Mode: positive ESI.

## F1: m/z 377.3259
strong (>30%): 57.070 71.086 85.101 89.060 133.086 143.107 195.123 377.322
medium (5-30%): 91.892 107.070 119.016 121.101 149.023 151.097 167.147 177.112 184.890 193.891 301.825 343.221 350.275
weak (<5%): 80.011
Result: By mass alone: 151.097 C6H15O4+, 143.107 C8H15O2+, 133.086 C6H13O3+, 121.101 C9H13+, 107.070 C4H11O3+, 89.060 C4H9O2+, 85.101 C6H13+, 71.086 C5H11+. Possible markers: 133.086 (polyethylene glycol unit), 89.060 (polyethylene glycol unit). Formula: undetermined. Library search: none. RT 358 s.

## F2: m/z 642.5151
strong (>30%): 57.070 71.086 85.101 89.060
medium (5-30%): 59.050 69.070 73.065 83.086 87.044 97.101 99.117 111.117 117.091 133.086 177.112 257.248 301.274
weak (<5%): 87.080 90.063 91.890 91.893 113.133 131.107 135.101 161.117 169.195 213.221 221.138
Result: Ion C33H72NO10+, likely [M+NH4]+ of C33H68O10; structure open. RT 382 s.
Peaks:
  301.274 = C18H37O3+
  257.248 = C16H33O2+
  177.112 = C8H17O4+
  161.117 = C8H17O3+
  133.086 = C6H13O3+
  131.107 = C7H15O2+
  117.091 = C6H13O2+
  111.117 = C8H15+
  99.117 = C7H15+
  97.101 = C7H13+
  89.060 = C4H9O2+
  87.044 = C4H7O2+
  85.101 = C6H13+
  83.086 = C6H11+
  73.065 = C4H9O+
  71.086 = C5H11+
  69.070 = C5H9+
  59.050 = C3H7O+
  57.070 = C4H9+
Structure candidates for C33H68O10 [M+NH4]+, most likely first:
  CCCCCCCCCCCCOCC(C)OCC(C)OCC(C)OCCOCCOCCOCCOCCOCCO: 0.15
  CCCCCCCCCCCCCOCC(C)OCC(C)OCCOCCOCCOCCOCCOCCOCCO: 0.06
  not listed: 0.79

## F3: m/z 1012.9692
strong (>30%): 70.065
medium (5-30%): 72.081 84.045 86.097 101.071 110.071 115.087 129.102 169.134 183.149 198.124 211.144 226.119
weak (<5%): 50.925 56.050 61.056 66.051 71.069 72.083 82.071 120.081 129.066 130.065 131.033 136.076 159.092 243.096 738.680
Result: By mass alone: 169.134 C9H17N2O+, 129.102 C6H13N2O+, 115.087 C5H11N2O+, 110.071 C5H8N3+, 101.071 C4H9N2O+, 86.097 C5H12N+, 84.045 C4H6NO+, 72.081 C4H10N+, 70.065 C4H8N+. Possible markers: 86.097 (leucine or isoleucine immonium), 84.045 (glutamate or glutamine fragment), 70.065 (proline immonium). Formula: undetermined. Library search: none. RT 247 s.

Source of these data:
Species: Homo sapiens
Instrument: Q Exactive
Material: human milk
Repository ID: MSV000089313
